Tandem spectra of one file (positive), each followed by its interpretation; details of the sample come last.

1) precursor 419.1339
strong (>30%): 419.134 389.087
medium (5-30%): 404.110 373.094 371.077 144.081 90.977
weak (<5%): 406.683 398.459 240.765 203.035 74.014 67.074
Likely formula C21H22O9 ([M+H]+, ion C21H23O9+). Likely class: Flavonoids. Estimated probability 0.88. tR 9.9 min.
Assigned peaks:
- 203.035 C11H7O4+
- 371.077 C19H15O8+ loss of C2H8O
- 389.087 C19H17O9+ loss of C2H6
- 404.110 C20H20O9+•
- 419.134 C21H23O9+ (precursor)

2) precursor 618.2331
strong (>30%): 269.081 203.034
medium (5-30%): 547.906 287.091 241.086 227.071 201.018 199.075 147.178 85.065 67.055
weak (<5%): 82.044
Ranked ion formulas (unconfirmed): C34H36NO10+ (81% of fragment height). If C34H36NO10+: peaks explained: 287.091 C16H15O5+, 269.081 C16H13O4+, 241.086 C15H13O3+, 227.071 C14H11O3+, 203.034 C11H7O4+, 199.075 C13H11O2+, 85.065 C5H9O+, 67.055 C5H7+. tR 10.1 min.

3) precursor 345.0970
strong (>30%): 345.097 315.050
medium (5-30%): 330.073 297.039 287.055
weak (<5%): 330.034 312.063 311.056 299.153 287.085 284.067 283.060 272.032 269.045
Tentatively Tenaxin I, COc1c(OC)c(O)c2c(=O)cc(-c3ccccc3O)oc2c1OC or a related isomer (C18H16O7, [M+H]+). Likely class: Flavonoids. Estimated probability 0.50. tR 10.1 min.
Ranked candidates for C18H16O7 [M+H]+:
- Xanthomicrol, COc1c(OC)c(O)c2c(=O)cc(-c3ccc(O)cc3)oc2c1OC 30%
- Tenaxin I, COc1c(OC)c(O)c2c(=O)cc(-c3ccccc3O)oc2c1OC 18%
- something else 52%
Assigned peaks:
- 269.045 C15H9O5+ loss of C3H8O2
- 283.060 C16H11O5+ loss of C2H6O2
- 287.055 C15H11O6+ loss of C3H6O
- 297.039 C16H9O6+ loss of C2H8O
- 312.063 C17H12O6+•
- 315.050 C16H11O7+ loss of C2H6
- 330.073 C17H14O7+•
- 345.097 C18H17O7+ (precursor)

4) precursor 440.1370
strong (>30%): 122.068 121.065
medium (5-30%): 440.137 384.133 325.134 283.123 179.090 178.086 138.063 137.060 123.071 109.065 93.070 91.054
Tentatively COc1ccc(-c2[nH]c(C(=O)NCC3CCCO3)cc3c4ccccc4nc2-3)cc1 or a related isomer (C24H23N3O3, [M+K]+). Likely class: Harmala alkaloids. This ion alone may not settle the call. Estimated probability 0.50. tR 10.2 min.
Assigned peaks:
- 91.054 C7H7+
- 93.070 C7H9+
- 109.065 C7H9O+
- 121.065 C8H9O+
- 137.060 C8H9O2+
- 178.086 C10H12NO2+
- 283.123 C20H15N2+ loss of C4H8KNO3
- 325.134 C22H22K+ loss of C2HN3O3
- 440.137 C24H23KN3O3+ (precursor)

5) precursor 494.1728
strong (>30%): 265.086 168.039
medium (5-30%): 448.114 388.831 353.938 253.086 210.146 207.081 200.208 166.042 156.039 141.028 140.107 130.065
By mass alone: 140.107 C8H14NO+, 130.065 C9H8N+. tR 10.2 min.

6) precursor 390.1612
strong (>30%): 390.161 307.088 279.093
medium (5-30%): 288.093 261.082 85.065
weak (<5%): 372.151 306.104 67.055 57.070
Likely formula C23H20FN3O2 ([M+H]+, ion C23H21FN3O2+). Likely class: Harmala alkaloids. Estimated probability 0.99. tR 10.2 min.
Ranked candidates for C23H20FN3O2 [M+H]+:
- O=C(NCC1CCCO1)c1cc2c([nH]c3ccccc32)c(-c2ccc(F)cc2)n1 30%
- something else 70%
Assigned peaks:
- 85.065 C5H9O+
- 261.082 C17H10FN2+ loss of C6H11NO2
- 279.093 C17H12FN2O+ loss of C6H9NO
- 288.093 C18H11FN3+ loss of C5H10O2
- 307.088 C18H12FN2O2+ loss of C5H9N
- 372.151 C23H19FN3O+ loss of H2O
- 390.161 C23H21FN3O2+ (precursor)

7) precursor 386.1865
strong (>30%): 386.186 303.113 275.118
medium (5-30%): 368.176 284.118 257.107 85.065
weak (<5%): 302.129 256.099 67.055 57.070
Tentatively Cc1ccc(-c2[nH]c(C(=O)NCC3CCCO3)cc3c4ccccc4nc2-3)cc1 or a related isomer (C24H23N3O2, [M+H]+). Likely class: Harmala alkaloids. Estimated probability 0.52. tR 10.2 min.
Ranked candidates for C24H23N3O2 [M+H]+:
- Cc1ccc(-c2[nH]c(C(=O)NCC3CCCO3)cc3c4ccccc4nc2-3)cc1 30%
- Cc1ccccc1-c1nc(C(=O)NCC2CCCO2)cc2c1[nH]c1ccccc12 9%
- something else 61%
Assigned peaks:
- 85.065 C5H9O+
- 257.107 C18H13N2+ loss of C6H11NO2
- 275.118 C18H15N2O+ loss of C6H9NO
- 284.118 C19H14N3+ loss of C5H10O2
- 303.113 C19H15N2O2+ loss of C5H9N
- 368.176 C24H22N3O+ loss of H2O
- 386.186 C24H24N3O2+ (precursor)

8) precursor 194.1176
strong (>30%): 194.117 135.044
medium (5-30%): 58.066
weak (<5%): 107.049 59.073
Tentatively (4-carboxyphenyl)methyl-trimethylazanium, C[N+](C)(C)Cc1ccc(C(=O)O)cc1 or a related isomer (C11H16NO2, [M]+). Estimated probability 0.52. tR 10.4 min.
Ranked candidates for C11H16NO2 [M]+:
- (4-carboxyphenyl)methyl-trimethylazanium, C[N+](C)(C)Cc1ccc(C(=O)O)cc1 39%
- (3-carboxyphenyl)methyl-trimethylazanium, C[N+](C)(C)Cc1cccc(C(=O)O)c1 6%
- something else 55%
Assigned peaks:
- 58.066 C3H8N+ loss of C8H8O2
- 107.049 C7H7O+ loss of C4H9NO
- 135.044 C8H7O2+ loss of C3H9N
- 194.117 C11H16NO2+ (precursor)

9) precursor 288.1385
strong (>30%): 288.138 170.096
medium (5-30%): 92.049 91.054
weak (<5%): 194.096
Likely Acetamide, N,N,2-triphenyl-, O=C(Cc1ccccc1)N(c1ccccc1)c1ccccc1 (C20H17NO, [M+H]+). Likely class: Benzene and substituted derivatives. Estimated probability 0.85. tR 10.4 min.
Ranked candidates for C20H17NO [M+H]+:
- Acetamide, N,N,2-triphenyl-, O=C(Cc1ccccc1)N(c1ccccc1)c1ccccc1 85%
- something else 15%
Assigned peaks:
- 91.054 C7H7+ benzyl/tropylium
- 92.049 C6H6N+ loss of C14H12O
- 170.096 C12H12N+ loss of C8H6O
- 288.138 C20H18NO+ (precursor)

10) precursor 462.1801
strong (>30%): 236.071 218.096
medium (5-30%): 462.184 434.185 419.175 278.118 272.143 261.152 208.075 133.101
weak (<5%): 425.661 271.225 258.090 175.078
Losses from the precursor: HNCO to 419.175. By mass alone: 133.101 C10H13+. tR 10.5 min.

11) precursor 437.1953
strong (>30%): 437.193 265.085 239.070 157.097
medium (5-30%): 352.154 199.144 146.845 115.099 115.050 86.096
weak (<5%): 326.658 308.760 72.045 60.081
By mass alone: 157.097 C7H13N2O2+, 115.050 C4H7N2O2+, 86.096 C5H12N+, 72.045 C3H6NO+, 60.081 C3H10N+. Commonly read as 86.096 (leucine or isoleucine immonium), though other structures fit. Ranked ion formulas (unconfirmed): C18H33N2O8S+ (78% of fragment height). tR 10.6 min.

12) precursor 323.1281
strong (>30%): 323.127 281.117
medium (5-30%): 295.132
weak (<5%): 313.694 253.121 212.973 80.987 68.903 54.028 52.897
Best ion formula, uncertain: C20H19O4+. Estimated probability 0.85. tR 10.6 min.
Ranked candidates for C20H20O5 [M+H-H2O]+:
- Cc1c(CCC(=O)O)c(=O)oc2c(C)c3oc4c(c3cc12)CCCC4 11%
- something else 89%
Assigned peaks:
- 281.117 C18H17O3+ loss of C2H2O
- 295.132 C19H19O3+ loss of CO
- 323.127 C20H19O4+ (precursor)

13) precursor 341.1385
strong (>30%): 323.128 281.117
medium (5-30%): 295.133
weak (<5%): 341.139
Likely formula C20H20O5 ([M+H]+, ion C20H21O5+). Estimated probability 0.87. tR 10.6 min.
Ranked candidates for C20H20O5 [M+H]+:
- Cc1c(CCC(=O)O)c(=O)oc2c(C)c3oc4c(c3cc12)CCCC4 40%
- COC(=O)C1(C)CCCc2c1ccc1c2C(=O)C(=O)C2=C1OCC2C 23%
- something else 37%
Assigned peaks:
- 281.117 C18H17O3+ loss of C2H4O2
- 295.133 C19H19O3+ loss of CH2O2
- 323.128 C20H19O4+ loss of H2O
- 341.139 C20H21O5+ (precursor)

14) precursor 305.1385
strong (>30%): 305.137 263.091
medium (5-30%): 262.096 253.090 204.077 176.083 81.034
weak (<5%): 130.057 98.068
Likely formula C17H20O5 ([M+H]+, ion C17H21O5+). Estimated probability 0.72. tR 10.7 min.
Ranked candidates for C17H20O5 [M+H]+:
- Cc1c(C)c2ccc(OCC(=O)OC(C)C)c(C)c2oc1=O 10%
- CC(C)=C1Oc2cc(OCC(=O)OC(C)C)cc(C)c2C1=O 4%
- propan-2-yl 2-(2-oxo-4-propylchromen-7-yl)oxyacetate, CCCc1cc(=O)oc2cc(OCC(=O)OC(C)C)ccc12 3%
- something else 83%
Assigned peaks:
- 81.034 C5H5O+
- 176.083 C11H12O2+•
- 204.077 C12H12O3+•
- 263.091 C14H15O5+ loss of C3H6
- 305.137 C17H21O5+ (precursor)

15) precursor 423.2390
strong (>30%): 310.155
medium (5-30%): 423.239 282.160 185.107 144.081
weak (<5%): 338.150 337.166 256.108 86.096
Likely CC(C)C(C(=O)NC1CCCC1)N1C(=O)N2CCc3c([nH]c4ccccc34)C2(C)C1=O or a close isomer (C24H30N4O3, [M+H]+). Likely class: Carboxylic acids and derivatives. Estimated probability 0.80. tR 10.7 min.
Ranked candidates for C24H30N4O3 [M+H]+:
- CC(C)C(C(=O)NC1CCCC1)N1C(=O)N2CCc3c([nH]c4ccccc34)C2(C)C1=O 80%
- something else 20%
Assigned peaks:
- 144.081 C10H10N+
- 185.107 C12H13N2+
- 282.160 C17H20N3O+ loss of C7H11NO2
- 310.155 C18H20N3O2+ loss of C6H11NO
- 423.239 C24H31N4O3+ (precursor)

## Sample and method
Mass spectrometer: Q Exactive
Preparation in this study: Natural product library mixture, with and without UV exposure, analysed by LC-MS on a Q Exactive.
Treatment: no UV (control)
Material: natural products mixture
Title: NIH Natural products mixture exposed to UV light
